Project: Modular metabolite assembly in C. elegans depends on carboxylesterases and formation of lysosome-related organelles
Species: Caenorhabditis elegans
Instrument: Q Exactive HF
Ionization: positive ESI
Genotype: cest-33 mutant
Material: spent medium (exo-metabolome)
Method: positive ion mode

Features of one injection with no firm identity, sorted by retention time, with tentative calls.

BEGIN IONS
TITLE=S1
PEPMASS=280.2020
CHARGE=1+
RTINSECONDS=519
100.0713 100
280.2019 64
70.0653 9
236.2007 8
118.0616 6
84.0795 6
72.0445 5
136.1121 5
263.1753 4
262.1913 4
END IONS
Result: Ion C15H26N3O2+, likely [M+H]+ of C15H25N3O2; structure open.

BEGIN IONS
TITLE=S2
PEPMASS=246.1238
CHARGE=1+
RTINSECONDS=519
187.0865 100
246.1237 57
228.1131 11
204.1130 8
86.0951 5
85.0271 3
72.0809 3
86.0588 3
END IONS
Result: Ion C13H16N3O2+, likely [M+H]+ of C13H15N3O2; structure open. (p = 0.89).
Peak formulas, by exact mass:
86.0951 C5H12N+
187.0865 C11H11N2O+
204.1130 C11H14N3O+
228.1131 C13H14N3O+
246.1237 C13H16N3O2+ precursor

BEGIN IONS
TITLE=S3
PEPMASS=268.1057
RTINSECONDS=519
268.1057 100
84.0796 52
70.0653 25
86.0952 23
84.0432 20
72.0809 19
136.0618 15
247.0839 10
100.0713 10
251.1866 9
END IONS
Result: Ion C13H15N3NaO2+, likely [M+Na]+ of C13H15N3O2; structure open. Another ion of the same compound would help confirm this. (p = 0.86).
Peak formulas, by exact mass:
70.0653 C4H8N+
72.0809 C4H10N+
84.0432 C4H6NO+
84.0796 C5H10N+
86.0952 C5H12N+
136.0618 C7H8N2O+•
268.1057 C13H15N3NaO2+ precursor

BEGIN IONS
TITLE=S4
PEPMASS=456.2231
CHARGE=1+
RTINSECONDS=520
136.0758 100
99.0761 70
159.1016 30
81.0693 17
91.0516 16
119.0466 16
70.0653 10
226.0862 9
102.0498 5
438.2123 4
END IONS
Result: Small ions: 81.0693 C6H9+, 70.0653 C4H8N+. No formula scored well. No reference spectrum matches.

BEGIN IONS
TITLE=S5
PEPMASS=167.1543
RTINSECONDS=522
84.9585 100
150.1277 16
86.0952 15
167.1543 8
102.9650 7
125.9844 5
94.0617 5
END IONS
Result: Best ion formula, uncertain: C10H19N2+. This spectrum alone may not be enough to confirm it. Much of the strong signal is not assigned to this ion.

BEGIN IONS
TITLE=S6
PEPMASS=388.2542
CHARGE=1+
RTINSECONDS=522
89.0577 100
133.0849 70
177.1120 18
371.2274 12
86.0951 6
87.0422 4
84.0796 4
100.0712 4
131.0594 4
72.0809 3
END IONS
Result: Best ion formula, uncertain: C16H38NO9+. This spectrum alone may not be enough to confirm it.

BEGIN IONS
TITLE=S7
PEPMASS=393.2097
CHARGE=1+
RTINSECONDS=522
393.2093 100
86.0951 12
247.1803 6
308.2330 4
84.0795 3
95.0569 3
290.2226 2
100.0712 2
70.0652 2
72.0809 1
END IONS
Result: Small ions: 72.0809 C4H10N+, 70.0652 C4H8N+. No formula scored well. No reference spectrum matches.

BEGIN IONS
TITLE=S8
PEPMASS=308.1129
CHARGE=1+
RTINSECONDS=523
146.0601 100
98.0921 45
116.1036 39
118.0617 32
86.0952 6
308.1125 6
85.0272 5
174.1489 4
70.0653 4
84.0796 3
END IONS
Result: Ion C15H18NO6+, likely [M+H]+ of C15H17NO6; structure open. (p = 0.84).
Peak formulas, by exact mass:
70.0653 C4H8N+
85.0272 C4H5O2+
86.0952 C5H12N+
146.0601 C9H8NO+
308.1125 C15H18NO6+ precursor

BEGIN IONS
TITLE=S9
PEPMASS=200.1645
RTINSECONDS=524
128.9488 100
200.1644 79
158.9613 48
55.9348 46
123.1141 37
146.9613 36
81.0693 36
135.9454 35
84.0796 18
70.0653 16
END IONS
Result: Best ion formula, uncertain: C11H22NO2+. Much of the strong signal is not assigned to this ion.

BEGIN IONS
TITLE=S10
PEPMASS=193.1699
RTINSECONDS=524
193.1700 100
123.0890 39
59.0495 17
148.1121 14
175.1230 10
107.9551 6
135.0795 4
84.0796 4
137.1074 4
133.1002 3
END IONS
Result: Best ion formula, uncertain: C12H21N2+.

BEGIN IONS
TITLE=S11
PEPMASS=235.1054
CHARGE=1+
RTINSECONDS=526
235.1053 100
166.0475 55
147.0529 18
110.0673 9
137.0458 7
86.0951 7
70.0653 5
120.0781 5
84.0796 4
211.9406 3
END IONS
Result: Best ion formula, uncertain: C10H16N2NaO3+. (p = 0.57).
Peak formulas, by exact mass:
70.0653 C4H8N+
84.0796 C5H10N+
86.0951 C5H12N+
120.0781 C6H11NNa+
137.0458 C7H7NO2+•
147.0529 C6H8N2NaO+
166.0475 C6H9NNaO3+
235.1053 C10H16N2NaO3+ precursor

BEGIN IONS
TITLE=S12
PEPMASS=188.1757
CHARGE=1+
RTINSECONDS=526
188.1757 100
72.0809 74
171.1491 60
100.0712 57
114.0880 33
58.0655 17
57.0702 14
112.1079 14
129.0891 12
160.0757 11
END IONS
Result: Best ion formula, uncertain: C9H22N3O+. Another ion of the same compound would help confirm this. (p = 0.62).
Peak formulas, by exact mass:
57.0702 C4H9+
58.0655 C3H8N+
72.0809 C4H10N+
171.1491 C9H19N2O+
188.1757 C9H22N3O+ precursor

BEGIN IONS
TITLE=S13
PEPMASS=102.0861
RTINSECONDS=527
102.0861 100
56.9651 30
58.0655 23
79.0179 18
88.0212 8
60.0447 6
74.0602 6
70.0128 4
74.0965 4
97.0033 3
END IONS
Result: No formula scored well. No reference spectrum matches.

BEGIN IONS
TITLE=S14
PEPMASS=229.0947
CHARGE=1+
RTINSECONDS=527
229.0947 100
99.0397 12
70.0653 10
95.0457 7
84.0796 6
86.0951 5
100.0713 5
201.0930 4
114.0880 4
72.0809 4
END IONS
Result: Ion formula C11H14N2NaO2+; adduct and structure open. Another ion of the same compound would help confirm this.

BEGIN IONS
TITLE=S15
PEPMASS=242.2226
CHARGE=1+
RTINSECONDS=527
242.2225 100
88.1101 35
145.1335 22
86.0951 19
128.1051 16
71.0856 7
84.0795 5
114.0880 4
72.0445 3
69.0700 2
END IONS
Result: Small ions: 72.0445 C3H6NO+, 71.0856 C5H11+, 69.0700 C5H9+. No formula scored well. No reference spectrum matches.

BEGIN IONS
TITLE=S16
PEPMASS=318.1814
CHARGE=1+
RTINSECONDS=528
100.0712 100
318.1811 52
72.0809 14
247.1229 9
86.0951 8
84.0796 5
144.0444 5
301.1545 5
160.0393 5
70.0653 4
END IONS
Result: Ion formula C17H24N3O3+; adduct and structure open. Another ion of the same compound would help confirm this. Much of the strong signal is not assigned to this ion.

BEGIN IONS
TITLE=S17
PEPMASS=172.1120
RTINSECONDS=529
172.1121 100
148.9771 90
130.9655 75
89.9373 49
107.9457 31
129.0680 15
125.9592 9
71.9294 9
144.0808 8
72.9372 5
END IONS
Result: Reads as inorganic or metal-containing ion. (p = 0.80)

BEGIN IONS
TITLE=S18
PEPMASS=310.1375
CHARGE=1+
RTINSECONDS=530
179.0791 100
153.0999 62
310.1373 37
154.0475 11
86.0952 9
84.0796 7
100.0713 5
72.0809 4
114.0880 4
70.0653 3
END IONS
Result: Best ion formula, uncertain: C12H21N3NaO5+. (p = 0.59).
Peak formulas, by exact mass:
72.0809 C4H10N+
84.0796 C5H10N+
86.0952 C5H12N+
153.0999 C6H14N2NaO+
154.0475 C5H9NNaO3+
179.0791 C7H12N2NaO2+
310.1373 C12H21N3NaO5+ precursor

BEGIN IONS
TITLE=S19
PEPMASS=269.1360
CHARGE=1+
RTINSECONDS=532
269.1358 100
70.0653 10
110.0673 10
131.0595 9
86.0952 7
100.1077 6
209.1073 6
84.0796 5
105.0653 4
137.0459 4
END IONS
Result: Small ions: 131.0595 C8H7N2+, 105.0653 C3H9N2O2+, 70.0653 C4H8N+. No formula scored well. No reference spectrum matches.

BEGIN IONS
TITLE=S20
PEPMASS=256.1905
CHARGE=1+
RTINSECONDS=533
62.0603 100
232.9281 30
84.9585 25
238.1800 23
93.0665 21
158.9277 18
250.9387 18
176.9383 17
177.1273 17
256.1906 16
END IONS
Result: Ion C14H26NO3+, likely [M+H]+ of C14H25NO3; structure open. (p = 0.78).
Peak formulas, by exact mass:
62.0603 C2H8NO+
177.1273 C12H17O+
238.1800 C14H24NO2+
256.1906 C14H26NO3+ precursor

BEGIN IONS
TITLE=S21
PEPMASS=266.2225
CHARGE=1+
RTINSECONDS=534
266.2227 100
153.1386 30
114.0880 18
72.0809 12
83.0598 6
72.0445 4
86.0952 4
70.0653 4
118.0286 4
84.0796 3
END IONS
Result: Small ions: 83.0598 C4H7N2+, 72.0809 C4H10N+, 72.0445 C3H6NO+, 70.0653 C4H8N+. No formula scored well. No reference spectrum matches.

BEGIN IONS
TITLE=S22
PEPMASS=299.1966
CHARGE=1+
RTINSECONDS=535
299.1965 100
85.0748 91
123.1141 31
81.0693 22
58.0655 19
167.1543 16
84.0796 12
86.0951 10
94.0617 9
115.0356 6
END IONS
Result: Best ion formula, uncertain: C15H27N2O4+. Another ion of the same compound would help confirm this. (p = 0.70).
Peak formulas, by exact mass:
58.0655 C3H8N+
81.0693 C6H9+
84.0796 C5H10N+
85.0748 C4H9N2+
86.0951 C5H12N+
167.1543 C10H19N2+
299.1965 C15H27N2O4+ precursor

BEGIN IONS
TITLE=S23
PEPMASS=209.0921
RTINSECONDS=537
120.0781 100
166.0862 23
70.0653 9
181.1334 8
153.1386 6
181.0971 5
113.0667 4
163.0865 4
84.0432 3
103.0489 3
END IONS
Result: Ion formula C10H13N2O3+; adduct and structure open.

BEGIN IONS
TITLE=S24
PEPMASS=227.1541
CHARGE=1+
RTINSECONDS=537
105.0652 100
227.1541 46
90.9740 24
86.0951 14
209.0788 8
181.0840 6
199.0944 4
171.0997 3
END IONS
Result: Best ion formula, uncertain: C15H19N2+. This spectrum alone may not be enough to confirm it. Much of the strong signal is not assigned to this ion.

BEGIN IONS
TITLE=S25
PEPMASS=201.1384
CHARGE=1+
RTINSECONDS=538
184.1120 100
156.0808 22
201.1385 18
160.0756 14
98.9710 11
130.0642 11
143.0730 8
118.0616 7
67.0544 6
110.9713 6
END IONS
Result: Ion C13H17N2+, likely [M+H]+ of C13H16N2; structure open. Likely class: Indoles and derivatives. (p = 0.88).
Peak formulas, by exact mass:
67.0544 C5H7+
130.0642 C9H8N+
156.0808 C11H10N+
184.1120 C13H14N+
201.1385 C13H17N2+ precursor
Ranked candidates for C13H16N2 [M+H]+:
3-piperidin-2-yl-1H-indole, c1ccc2c(C3CCCCN3)c[nH]c2c1, p=6%
1-(1H-indol-3-yl)cyclopentan-1-amine, NC1(c2c[nH]c3ccccc23)CCCC1, p=4%
not listed, p=90%

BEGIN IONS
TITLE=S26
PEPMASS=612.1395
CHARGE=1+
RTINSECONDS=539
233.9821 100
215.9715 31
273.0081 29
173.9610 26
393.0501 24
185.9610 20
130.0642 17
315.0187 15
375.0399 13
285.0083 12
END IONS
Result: Small ions: 130.0642 C9H8N+. No formula scored well. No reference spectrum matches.

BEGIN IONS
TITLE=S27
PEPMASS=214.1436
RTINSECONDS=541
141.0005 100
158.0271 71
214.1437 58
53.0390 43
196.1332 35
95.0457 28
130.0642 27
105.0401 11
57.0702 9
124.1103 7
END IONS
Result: Ion formula C11H20NO3+; adduct and structure open. Another ion of the same compound would help confirm this. Much of the strong signal is not assigned to this ion.

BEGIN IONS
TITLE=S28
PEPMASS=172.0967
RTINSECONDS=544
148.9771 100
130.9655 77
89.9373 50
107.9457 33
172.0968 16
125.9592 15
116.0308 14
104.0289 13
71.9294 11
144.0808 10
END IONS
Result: Best ion formula, uncertain: C8H14NO3+. Possibly formed in the source. Much of the strong signal is not assigned to this ion.

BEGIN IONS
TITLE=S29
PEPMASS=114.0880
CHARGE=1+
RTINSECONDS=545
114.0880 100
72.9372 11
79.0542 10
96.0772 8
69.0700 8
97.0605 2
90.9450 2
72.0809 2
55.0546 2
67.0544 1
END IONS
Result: Neutral losses: NH3 to 97.0605, H2O to 96.0772. No formula scored well. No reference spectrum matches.

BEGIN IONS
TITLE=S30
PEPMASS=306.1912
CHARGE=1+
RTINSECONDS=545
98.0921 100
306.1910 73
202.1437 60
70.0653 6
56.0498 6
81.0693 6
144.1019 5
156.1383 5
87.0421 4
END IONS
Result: Ion C14H28NO6+, likely [M+H]+ of C14H27NO6; structure open.

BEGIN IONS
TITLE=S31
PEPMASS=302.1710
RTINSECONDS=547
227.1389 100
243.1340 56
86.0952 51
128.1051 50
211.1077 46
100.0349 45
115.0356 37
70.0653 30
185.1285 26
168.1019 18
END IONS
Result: Neutral losses: C2H5NO2 to 227.1389, C3H9NO2 to 211.1077. Small ions: 70.0653 C4H8N+. No formula scored well. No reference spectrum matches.

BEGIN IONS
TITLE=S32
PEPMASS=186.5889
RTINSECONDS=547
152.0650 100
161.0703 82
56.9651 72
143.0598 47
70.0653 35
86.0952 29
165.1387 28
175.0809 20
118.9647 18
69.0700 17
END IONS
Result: No formula scored well. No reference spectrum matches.

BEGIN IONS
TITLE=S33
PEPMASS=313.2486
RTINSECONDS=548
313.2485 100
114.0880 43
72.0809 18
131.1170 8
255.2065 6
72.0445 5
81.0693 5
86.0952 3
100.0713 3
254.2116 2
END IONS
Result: Best ion formula, uncertain: C17H33N2O3+.

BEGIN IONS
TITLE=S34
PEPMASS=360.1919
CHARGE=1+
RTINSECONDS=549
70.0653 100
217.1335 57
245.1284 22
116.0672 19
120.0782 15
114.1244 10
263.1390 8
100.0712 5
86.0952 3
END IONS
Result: [M+H]+ of C19H25N3O4; a weak lead is Pro-Phe-Pro, O=C(NC(Cc1ccccc1)C(=O)N1CCCC1C(=O)O)C1CCCN1 or something close to it. Likely class: Polypeptides. (p = 0.52).
Peak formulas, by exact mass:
70.0653 C4H8N+
217.1335 C13H17N2O+
245.1284 C14H17N2O2+
263.1390 C14H19N2O3+
Ranked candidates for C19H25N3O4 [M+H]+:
Pro-Phe-Pro, O=C(NC(Cc1ccccc1)C(=O)N1CCCC1C(=O)O)C1CCCN1, p=44%
Phe-Pro-Pro, NC(Cc1ccccc1)C(=O)N1CCCC1C(=O)N1CCCC1C(=O)O, p=5%
not listed, p=51%
